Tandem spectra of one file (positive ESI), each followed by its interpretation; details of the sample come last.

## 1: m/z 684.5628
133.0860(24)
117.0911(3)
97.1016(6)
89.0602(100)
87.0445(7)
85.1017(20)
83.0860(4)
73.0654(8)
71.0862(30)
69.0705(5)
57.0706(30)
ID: Small ions: 97.1016 C7H13+, 89.0602 C4H9O2+, 87.0445 C4H7O2+, 85.1017 C6H13+. No formula scored well. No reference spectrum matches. It comes off at 8.6 min.

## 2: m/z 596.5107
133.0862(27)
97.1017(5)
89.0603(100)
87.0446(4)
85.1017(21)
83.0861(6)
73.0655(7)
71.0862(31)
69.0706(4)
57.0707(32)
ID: Small ions: 89.0603 C4H9O2+, 85.1017 C6H13+, 83.0861 C6H11+. No formula scored well. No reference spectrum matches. It comes off at 8.7 min.

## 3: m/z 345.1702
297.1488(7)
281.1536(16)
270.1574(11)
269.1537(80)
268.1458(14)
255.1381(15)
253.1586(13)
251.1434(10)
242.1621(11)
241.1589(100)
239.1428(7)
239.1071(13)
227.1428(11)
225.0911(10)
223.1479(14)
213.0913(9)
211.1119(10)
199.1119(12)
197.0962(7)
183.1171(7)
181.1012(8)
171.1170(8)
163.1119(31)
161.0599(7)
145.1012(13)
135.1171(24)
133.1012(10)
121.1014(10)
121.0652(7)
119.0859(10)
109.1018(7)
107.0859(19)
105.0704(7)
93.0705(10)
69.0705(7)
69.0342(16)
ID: Small ions: 171.1170 C13H15+, 163.1119 C11H15O+, 145.1012 C11H13+, 121.0652 C8H9O+, 119.0859 C9H11+, 109.1018 C8H13+, 107.0859 C8H11+, 105.0704 C8H9+, 93.0705 C7H9+. No formula scored well. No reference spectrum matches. It comes off at 8.5 min.

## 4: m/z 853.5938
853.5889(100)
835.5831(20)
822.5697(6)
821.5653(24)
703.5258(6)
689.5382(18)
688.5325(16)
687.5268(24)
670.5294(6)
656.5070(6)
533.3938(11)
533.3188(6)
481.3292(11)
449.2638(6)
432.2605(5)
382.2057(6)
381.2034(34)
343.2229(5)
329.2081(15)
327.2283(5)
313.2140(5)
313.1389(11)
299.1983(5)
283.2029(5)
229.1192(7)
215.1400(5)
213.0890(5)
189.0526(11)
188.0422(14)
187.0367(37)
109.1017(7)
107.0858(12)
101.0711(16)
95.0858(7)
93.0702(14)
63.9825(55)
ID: Small ions: 109.1017 C8H13+, 107.0858 C8H11+, 101.0711 C4H9N2O+, 95.0858 C7H11+, 93.0702 C7H9+. No formula scored well. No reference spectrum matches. It comes off at 8.5 min.

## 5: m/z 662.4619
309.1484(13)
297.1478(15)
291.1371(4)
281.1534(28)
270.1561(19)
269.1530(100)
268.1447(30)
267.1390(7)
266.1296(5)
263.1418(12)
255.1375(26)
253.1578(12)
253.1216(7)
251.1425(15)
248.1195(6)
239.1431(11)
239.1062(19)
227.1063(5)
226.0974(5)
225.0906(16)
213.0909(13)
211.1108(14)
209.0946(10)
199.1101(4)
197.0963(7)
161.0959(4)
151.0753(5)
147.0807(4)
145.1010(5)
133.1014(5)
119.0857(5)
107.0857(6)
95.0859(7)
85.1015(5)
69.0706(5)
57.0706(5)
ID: Small ions: 107.0857 C8H11+, 95.0859 C7H11+. No formula scored well. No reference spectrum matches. It comes off at 8.5 min.

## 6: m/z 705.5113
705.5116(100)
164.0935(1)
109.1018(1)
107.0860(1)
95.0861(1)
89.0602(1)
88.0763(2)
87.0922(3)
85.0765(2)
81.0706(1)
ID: Small ions: 164.0935 C7H10N5+, 109.1018 C8H13+, 107.0860 C8H11+, 95.0861 C7H11+, 89.0602 C4H9O2+, 88.0763 C4H10NO+, 87.0922 C4H11N2+, 85.0765 C4H9N2+. No formula scored well. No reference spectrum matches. It comes off at 8.5 min.

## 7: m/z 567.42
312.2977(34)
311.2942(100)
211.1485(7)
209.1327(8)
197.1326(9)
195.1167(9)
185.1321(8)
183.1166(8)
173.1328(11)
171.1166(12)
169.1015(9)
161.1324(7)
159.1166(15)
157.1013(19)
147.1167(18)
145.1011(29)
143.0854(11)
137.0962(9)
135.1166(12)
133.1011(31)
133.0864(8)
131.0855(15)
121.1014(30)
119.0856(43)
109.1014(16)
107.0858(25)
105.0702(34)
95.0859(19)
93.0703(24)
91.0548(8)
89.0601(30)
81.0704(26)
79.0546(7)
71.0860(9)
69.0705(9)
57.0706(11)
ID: Small ions: 173.1328 C13H17+, 171.1166 C13H15+, 169.1015 C13H13+, 161.1324 C12H17+, 159.1166 C12H15+, 157.1013 C12H13+, 147.1167 C11H15+, 145.1011 C11H13+, 143.0854 C11H11+, 137.0962 C9H13O+, 131.0855 C10H11+, 119.0856 C9H11+, 109.1014 C8H13+, 107.0858 C8H11+, 105.0702 C8H9+, 95.0859 C7H11+, 93.0703 C7H9+, 91.0548 C7H7+, 89.0601 C4H9O2+, 81.0704 C6H9+, 79.0546 C6H7+, 71.0860 C5H11+, 69.0705 C5H9+. No formula scored well. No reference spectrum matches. It comes off at 8.5 min.

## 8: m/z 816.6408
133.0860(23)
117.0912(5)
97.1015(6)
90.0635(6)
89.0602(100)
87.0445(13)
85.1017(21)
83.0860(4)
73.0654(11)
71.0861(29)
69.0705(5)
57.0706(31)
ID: Small ions: 97.1015 C7H13+, 89.0602 C4H9O2+, 87.0445 C4H7O2+, 85.1017 C6H13+, 73.0654 C4H9O+. No formula scored well. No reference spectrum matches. It comes off at 8.6 min.

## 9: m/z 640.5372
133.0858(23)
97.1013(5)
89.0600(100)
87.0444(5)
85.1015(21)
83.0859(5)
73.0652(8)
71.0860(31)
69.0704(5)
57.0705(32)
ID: Small ions: 97.1013 C7H13+, 89.0600 C4H9O2+, 87.0444 C4H7O2+, 85.1015 C6H13+, 83.0859 C6H11+, 73.0652 C4H9O+, 71.0860 C5H11+. No formula scored well. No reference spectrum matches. It comes off at 8.6 min.

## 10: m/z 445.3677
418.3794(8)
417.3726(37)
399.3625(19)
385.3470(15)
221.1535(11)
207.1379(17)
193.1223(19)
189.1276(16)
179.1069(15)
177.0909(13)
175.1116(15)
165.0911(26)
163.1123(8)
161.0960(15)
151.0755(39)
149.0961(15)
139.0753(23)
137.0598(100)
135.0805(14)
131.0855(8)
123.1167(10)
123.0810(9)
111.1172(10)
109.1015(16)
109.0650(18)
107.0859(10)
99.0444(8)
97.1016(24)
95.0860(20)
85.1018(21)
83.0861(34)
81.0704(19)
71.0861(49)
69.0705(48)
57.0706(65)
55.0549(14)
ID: Small ions: 163.1123 C11H15O+, 161.0960 C11H13O+, 151.0755 C9H11O2+, 149.0961 C10H13O+, 135.0805 C9H11O+, 131.0855 C10H11+, 123.1167 C9H15+, 123.0810 C8H11O+, 111.1172 C8H15+, 109.1015 C8H13+, 109.0650 C7H9O+, 107.0859 C8H11+, 99.0444 C5H7O2+, 97.1016 C7H13+, 95.0860 C7H11+, 85.1018 C6H13+, 83.0861 C6H11+, 81.0704 C6H9+. No formula scored well. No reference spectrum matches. It comes off at 8.6 min.

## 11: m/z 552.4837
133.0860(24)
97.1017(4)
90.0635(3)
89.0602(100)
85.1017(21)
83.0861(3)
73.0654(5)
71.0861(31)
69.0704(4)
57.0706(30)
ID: Small ions: 89.0602 C4H9O2+, 85.1017 C6H13+, 71.0861 C5H11+. No formula scored well. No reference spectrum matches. It comes off at 8.7 min.

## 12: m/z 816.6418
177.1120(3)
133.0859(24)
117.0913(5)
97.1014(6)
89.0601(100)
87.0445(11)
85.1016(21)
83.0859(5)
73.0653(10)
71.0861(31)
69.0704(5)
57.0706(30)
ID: Small ions: 117.0913 C6H13O2+, 97.1014 C7H13+, 89.0601 C4H9O2+, 87.0445 C4H7O2+, 85.1016 C6H13+, 73.0653 C4H9O+, 71.0861 C5H11+, 69.0704 C5H9+. No formula scored well. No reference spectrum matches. It comes off at 8.6 min.

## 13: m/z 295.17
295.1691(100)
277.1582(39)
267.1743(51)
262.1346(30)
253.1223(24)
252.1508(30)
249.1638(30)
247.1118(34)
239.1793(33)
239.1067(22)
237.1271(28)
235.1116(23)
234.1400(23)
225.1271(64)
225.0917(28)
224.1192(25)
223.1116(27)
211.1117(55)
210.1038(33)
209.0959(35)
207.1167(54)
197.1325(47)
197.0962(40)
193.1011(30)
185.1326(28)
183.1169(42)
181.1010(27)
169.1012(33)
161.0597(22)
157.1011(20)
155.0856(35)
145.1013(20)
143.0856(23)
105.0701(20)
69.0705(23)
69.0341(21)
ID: Small ions: 169.1012 C13H13+, 157.1011 C12H13+, 155.0856 C12H11+, 145.1013 C11H13+, 143.0856 C11H11+, 105.0701 C8H9+. No formula scored well. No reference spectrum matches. It comes off at 8.6 min.

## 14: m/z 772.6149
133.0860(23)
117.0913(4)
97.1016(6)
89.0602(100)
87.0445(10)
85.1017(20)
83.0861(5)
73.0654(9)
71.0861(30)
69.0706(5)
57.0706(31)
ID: Small ions: 97.1016 C7H13+, 89.0602 C4H9O2+, 87.0445 C4H7O2+, 85.1017 C6H13+, 83.0861 C6H11+, 73.0654 C4H9O+. No formula scored well. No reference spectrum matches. It comes off at 8.6 min.

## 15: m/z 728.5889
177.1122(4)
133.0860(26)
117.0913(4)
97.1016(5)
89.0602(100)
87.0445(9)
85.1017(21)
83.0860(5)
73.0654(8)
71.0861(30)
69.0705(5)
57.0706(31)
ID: Small ions: 97.1016 C7H13+, 89.0602 C4H9O2+, 87.0445 C4H7O2+, 85.1017 C6H13+, 73.0654 C4H9O+. No formula scored well. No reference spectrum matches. It comes off at 8.6 min.

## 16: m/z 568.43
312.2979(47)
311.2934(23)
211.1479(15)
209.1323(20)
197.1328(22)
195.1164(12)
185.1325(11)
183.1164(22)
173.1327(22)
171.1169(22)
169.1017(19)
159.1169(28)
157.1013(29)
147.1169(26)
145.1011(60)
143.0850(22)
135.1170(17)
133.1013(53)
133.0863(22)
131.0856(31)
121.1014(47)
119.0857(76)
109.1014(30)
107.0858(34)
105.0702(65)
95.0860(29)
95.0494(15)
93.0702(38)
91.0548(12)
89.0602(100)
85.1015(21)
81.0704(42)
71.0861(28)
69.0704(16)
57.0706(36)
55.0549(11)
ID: Small ions: 173.1327 C13H17+, 171.1169 C13H15+, 169.1017 C13H13+, 159.1169 C12H15+, 157.1013 C12H13+, 147.1169 C11H15+, 145.1011 C11H13+, 131.0856 C10H11+, 119.0857 C9H11+, 109.1014 C8H13+, 107.0858 C8H11+, 105.0702 C8H9+, 95.0860 C7H11+, 95.0494 C6H7O+, 93.0702 C7H9+, 91.0548 C7H7+, 89.0602 C4H9O2+, 85.1015 C6H13+, 81.0704 C6H9+, 71.0861 C5H11+, 69.0704 C5H9+. No formula scored well. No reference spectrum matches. It comes off at 8.4 min.

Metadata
Sample origin: Euphorbiaceae
Acquired on: Q-Exactive Plus
Preparation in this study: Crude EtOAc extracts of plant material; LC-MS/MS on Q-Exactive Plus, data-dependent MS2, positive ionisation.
Method: Q-Exactive Plus, ddMS2, positive mode
Extract: ethyl acetate
Setting: New Caledonia
Material: plant crude extract
Dataset: New Caledonian Euphorbiaceae part2
Accession: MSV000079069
